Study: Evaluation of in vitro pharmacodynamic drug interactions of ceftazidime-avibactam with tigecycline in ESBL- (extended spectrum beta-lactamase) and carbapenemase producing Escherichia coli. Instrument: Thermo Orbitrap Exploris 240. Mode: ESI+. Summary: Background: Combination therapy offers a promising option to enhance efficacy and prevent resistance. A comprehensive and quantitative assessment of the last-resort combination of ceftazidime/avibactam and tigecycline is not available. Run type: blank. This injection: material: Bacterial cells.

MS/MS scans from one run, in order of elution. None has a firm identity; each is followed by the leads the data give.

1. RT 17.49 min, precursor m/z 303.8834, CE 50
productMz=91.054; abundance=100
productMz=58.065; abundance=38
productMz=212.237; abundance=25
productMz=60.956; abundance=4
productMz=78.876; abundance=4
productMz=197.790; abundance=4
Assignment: Unknown. The spectrum may be mixed.

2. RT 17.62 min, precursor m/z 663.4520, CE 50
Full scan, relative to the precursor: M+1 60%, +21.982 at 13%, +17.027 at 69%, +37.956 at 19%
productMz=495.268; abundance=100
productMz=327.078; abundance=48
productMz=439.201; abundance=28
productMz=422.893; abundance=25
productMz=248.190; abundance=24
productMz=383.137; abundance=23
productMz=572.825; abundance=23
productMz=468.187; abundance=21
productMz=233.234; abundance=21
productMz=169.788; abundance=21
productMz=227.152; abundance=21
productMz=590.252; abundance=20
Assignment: Best ion formula, uncertain: C42H64O4P+.

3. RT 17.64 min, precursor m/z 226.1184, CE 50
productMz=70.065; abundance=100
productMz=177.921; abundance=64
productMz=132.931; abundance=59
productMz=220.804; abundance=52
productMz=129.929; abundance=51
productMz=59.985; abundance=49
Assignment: Ion formula C10H16N3O3+; adduct and structure open. This ion alone may not settle the call. Much of the strong signal is not assigned to this ion. The spectrum may be mixed.

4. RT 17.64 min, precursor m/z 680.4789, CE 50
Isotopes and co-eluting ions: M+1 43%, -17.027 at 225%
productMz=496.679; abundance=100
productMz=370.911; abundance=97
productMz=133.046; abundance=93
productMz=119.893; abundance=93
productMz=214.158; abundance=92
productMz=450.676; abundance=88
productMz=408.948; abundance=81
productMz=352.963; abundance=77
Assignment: Best ion formula, uncertain: C42H67NO4P+. This ion alone may not settle the call. Much of the strong signal is not assigned to this ion.

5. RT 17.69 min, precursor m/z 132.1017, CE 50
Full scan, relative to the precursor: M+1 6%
productMz=86.096; abundance=100; ion=C5H12N+ loss of CH2O2
productMz=57.034; abundance=11; ion=C3H5O+ loss of C3H9NO
productMz=44.050; abundance=10; ion=C2H6N+ loss of C4H8O2
productMz=132.102; abundance=6; ion=C6H14NO2+ precursor
productMz=58.065; abundance=4; ion=C3H8N+ loss of C3H6O2
productMz=69.070; abundance=4; ion=C5H9+ loss of CH5NO2
productMz=56.049; abundance=4; ion=C3H6N+ loss of C3H8O2
productMz=58.029; abundance=4
Assignment: Likely Leucine, CC(C)CC(N)C(=O)O or a close isomer (C6H13NO2, [M+H]+). Likely class: Carboxylic acids and derivatives.
Chance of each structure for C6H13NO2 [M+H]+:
0.83 Leucine, CC(C)CC(N)C(=O)O
0.17 none of these

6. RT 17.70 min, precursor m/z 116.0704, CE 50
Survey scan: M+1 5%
productMz=70.065; abundance=100; ion=C4H8N+ loss of CH2O2
productMz=116.071; abundance=21; ion=C5H10NO2+ precursor
Assignment: Ion formula C5H10NO2+; adduct and structure open. This ion alone may not settle the call.

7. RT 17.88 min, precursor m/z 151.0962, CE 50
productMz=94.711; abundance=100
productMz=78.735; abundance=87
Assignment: Best ion formula, uncertain: C6H15O4+. A better scan would help confirm this. Much of the strong signal is not assigned to this ion. The spectrum may be mixed.

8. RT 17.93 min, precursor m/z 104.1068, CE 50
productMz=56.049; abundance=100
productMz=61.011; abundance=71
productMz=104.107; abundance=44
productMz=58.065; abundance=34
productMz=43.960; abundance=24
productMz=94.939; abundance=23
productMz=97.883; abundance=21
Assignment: Ion formula C5H14NO+; adduct and structure open. The spectrum may be mixed.
